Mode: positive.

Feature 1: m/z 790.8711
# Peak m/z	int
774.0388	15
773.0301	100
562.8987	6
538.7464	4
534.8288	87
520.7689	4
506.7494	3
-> Tentative composition C54H112NO+. A better scan would help confirm this. RT = 73.5 min

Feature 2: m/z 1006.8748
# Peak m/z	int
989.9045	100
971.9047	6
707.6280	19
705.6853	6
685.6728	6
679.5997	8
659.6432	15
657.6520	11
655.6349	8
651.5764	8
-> Tentative composition C65H116NO6+. Some main peaks are unassigned, so the spectrum may be mixed. RT = 72.7 min

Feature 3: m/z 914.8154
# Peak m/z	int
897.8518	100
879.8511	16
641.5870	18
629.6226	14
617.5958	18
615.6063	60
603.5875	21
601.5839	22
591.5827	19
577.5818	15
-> Tentative composition C58H108NO6+. A better scan would help confirm this. RT = 72.0 min

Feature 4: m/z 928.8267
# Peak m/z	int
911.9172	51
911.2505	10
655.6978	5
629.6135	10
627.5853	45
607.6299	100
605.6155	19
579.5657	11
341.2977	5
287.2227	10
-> Tentative composition C59H110NO6+. RT = 72.8 min

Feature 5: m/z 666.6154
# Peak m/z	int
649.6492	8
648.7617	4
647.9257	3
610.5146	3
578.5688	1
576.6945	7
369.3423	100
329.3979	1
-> The ion is C45H80NO2+. A better scan would help confirm this. RT = 73.3 min

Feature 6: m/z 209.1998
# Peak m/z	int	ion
209.2006	100	C13H25N2+ (precursor)
182.1899	13	C12H24N+ loss of HCN
166.1587	1
153.1382	3	C9H17N2+ loss of C4H8
152.1430	1
149.0229	3
139.1227	10	C8H15N2+ loss of C5H10
110.0959	1
110.0835	1
100.1116	32	C6H14N+ loss of C7H11N
-> C13H25N2+; most likely C13H24N2 as [M+H]+. No structure assigned. RT = 72.0 min

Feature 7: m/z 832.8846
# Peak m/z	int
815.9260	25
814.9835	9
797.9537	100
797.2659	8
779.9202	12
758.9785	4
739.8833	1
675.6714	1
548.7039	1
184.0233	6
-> Tentative composition C56H114NO2+. A better scan would help confirm this. Some main peaks are unassigned, so the spectrum may be mixed. RT = 73.1 min

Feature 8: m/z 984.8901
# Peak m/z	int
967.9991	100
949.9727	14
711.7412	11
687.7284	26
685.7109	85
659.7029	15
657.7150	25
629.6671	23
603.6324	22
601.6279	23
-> Tentative composition C63H118NO6+. RT = 73.4 min

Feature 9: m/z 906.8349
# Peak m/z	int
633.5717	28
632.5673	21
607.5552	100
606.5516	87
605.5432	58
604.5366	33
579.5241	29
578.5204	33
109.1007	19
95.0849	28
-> Small ions: 109.1007 C8H13+, 95.0849 C7H11+. RT = 72.8 min

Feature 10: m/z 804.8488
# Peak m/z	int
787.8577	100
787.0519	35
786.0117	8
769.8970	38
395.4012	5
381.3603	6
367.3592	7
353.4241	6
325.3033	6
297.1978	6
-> Tentative composition C54H110NO2+. A better scan would help confirm this. RT = 72.6 min

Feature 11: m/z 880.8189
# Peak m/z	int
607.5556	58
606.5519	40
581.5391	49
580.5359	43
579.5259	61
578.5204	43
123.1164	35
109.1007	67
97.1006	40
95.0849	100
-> Small ions: 123.1164 C9H15+, 109.1007 C8H13+, 97.1006 C7H13+, 95.0849 C7H11+. RT = 72.8 min

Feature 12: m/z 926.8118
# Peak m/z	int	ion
909.8513	80
891.8573	5
653.6030	11	C41H81O5+
627.5893	25	C39H79O5+
625.5643	28
605.6001	100	C44H77+
603.6236	16
579.5873	10
577.5853	6
287.2346	8
-> C59H108NO6+; most likely C59H104O6 as [M+NH4]+. No structure assigned. Likely class: Glycerolipids. RT = 72.1 min

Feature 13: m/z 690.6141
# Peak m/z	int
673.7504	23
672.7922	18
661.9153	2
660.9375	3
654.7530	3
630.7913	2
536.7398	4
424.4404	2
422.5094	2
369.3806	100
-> Tentative composition C47H80NO2+. A better scan would help confirm this. RT = 72.8 min

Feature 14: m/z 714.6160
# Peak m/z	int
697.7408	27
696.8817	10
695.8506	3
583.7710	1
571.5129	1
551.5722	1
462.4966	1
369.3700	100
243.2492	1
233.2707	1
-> Tentative composition C49H80NO2+. A better scan would help confirm this. RT = 72.5 min

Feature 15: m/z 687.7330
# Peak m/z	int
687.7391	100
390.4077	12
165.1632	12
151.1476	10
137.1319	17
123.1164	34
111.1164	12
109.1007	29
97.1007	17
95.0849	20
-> Formula candidates: C48H95O+ (86% of fragment height). Small ions: 165.1632 C12H21+, 151.1476 C11H19+, 137.1319 C10H17+, 123.1164 C9H15+, 111.1164 C8H15+, 109.1007 C8H13+, 97.1007 C7H13+, 95.0849 C7H11+. RT = 72.9 min

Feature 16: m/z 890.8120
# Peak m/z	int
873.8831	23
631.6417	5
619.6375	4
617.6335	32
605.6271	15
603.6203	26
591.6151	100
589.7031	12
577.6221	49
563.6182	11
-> Tentative composition C56H108NO6+. A better scan would help confirm this. RT = 72.4 min

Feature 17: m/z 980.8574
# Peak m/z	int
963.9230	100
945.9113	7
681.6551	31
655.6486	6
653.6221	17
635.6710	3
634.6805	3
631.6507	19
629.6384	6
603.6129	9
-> Tentative composition C63H114NO6+. A better scan would help confirm this. Some main peaks are unassigned, so the spectrum may be mixed. RT = 72.5 min

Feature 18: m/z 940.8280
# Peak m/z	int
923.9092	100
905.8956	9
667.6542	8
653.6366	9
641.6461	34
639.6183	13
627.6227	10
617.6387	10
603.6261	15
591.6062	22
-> Tentative composition C60H110NO6+. Some main peaks are unassigned, so the spectrum may be mixed. RT = 72.2 min

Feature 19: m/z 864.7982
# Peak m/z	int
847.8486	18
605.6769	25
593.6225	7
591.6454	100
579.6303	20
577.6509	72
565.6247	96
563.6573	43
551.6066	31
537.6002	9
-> The ion is C54H106NO6+. A better scan would help confirm this. RT = 72.5 min

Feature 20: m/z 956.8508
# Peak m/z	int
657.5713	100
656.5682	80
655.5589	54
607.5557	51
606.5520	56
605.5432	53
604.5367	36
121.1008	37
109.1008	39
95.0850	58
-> The ion is C61H112NO6+. The selected precursor is its M+2 isotope peak. RT = 72.5 min

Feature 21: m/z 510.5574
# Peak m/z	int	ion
510.5580	9	C34H72NO+ (precursor)
466.5342	1
454.4976	3
356.3878	36	C23H50NO+ loss of C11H22
340.3929	14	C23H50N+ loss of C11H22O
338.3773	22	C23H48N+ loss of C11H24O
300.3253	7	C19H42NO+
282.3148	8	C19H40N+
272.2941	100	C17H38NO+
254.2836	3
-> C34H72NO+; most likely C34H72NO as [M]+. No structure assigned. RT = 72.3 min.
Chance of each structure for C34H72NO [M]+: CCCCCCCCCCCCCCCCC[N+](CCO)(CCCC)CCCCCCCCCCC (in silico): 0.14 | not listed: 0.86

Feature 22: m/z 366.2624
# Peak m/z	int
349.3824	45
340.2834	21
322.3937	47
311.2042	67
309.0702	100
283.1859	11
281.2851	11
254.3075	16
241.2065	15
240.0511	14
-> Tentative composition C21H36NO4+. A better scan would help confirm this. RT = 73.3 min

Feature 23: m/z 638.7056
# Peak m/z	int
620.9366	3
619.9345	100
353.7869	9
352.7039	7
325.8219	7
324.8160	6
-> Reads as inorganic or metal-containing ion. RT = 73.4 min

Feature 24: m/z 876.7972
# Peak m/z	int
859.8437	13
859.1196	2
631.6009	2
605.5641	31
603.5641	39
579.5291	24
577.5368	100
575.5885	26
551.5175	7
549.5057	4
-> The ion is C55H106NO6+. A better scan would help confirm this. RT = 72.4 min

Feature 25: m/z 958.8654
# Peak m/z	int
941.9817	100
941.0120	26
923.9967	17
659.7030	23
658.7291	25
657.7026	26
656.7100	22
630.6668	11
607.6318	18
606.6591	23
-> Tentative composition C61H114NO6+. The selected precursor is its M+2 isotope peak. RT = 73.0 min

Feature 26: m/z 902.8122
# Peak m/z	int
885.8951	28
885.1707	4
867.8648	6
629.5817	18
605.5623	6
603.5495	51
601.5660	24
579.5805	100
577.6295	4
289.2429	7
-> Tentative composition C57H108NO6+. RT = 72.7 min

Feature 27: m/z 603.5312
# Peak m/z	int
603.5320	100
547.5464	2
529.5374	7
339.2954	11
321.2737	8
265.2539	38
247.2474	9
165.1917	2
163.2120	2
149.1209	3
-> The ion is C39H71O4+. A better scan would help confirm this. RT = 72.2 min

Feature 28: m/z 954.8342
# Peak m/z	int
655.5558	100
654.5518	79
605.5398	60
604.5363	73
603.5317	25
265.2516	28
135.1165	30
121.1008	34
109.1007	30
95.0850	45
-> The ion is C61H110NO6+. Likely class: Glycerolipids. The selected precursor is its M+2 isotope peak. RT = 71.9 min

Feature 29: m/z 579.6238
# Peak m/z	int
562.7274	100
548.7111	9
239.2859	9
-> Tentative composition C39H80NO+. The selected precursor is its M+1 isotope peak. RT = 72.6 min

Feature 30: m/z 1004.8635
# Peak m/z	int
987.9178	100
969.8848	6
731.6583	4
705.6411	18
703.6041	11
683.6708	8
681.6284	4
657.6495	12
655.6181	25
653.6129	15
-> Tentative composition C65H114NO6+. A better scan would help confirm this. Some main peaks are unassigned, so the spectrum may be mixed. RT = 72.2 min

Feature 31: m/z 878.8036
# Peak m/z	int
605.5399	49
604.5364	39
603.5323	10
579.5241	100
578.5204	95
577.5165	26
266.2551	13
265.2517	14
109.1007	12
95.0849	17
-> Small ions: 109.1007 C8H13+, 95.0849 C7H11+. RT = 72.1 min

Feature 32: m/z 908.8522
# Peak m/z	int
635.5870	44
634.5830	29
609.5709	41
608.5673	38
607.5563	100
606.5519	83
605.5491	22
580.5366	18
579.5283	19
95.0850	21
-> Small ions: 95.0850 C7H11+. RT = 73.4 min

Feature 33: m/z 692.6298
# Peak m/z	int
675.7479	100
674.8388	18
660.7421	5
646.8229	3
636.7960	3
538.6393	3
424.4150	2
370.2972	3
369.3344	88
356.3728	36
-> The ion is C47H82NO2+. A better scan would help confirm this. Some main peaks are unassigned, so the spectrum may be mixed. RT = 73.5 min

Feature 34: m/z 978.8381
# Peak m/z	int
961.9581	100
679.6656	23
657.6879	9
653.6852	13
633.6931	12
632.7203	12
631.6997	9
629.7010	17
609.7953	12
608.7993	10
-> Tentative composition C63H110NO6+. The selected precursor is its M+2 isotope peak. RT = 71.9 min

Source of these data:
Source: Homo sapiens
MS platform: LTQ Orbitrap Velos
Preparation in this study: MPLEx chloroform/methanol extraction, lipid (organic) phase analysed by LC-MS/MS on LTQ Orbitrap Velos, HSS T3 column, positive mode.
Study design: Primary human microvascular endothelial cells were infected with icMERS-CoV or mock-treated, and lipids were profiled over a 0 to 48 h time course. The design compares infected cells with time-matched mock controls to capture the host lipidome response.
Sample metadata: material: primary human microvascular endothelial cells; method: lipidomics, positive mode, HSS T3 column, LTQ Orbitrap Velos; extract: MPLEx chloroform phase (lipids); time: 24 h; treatment: icMERS-CoV infection
Project: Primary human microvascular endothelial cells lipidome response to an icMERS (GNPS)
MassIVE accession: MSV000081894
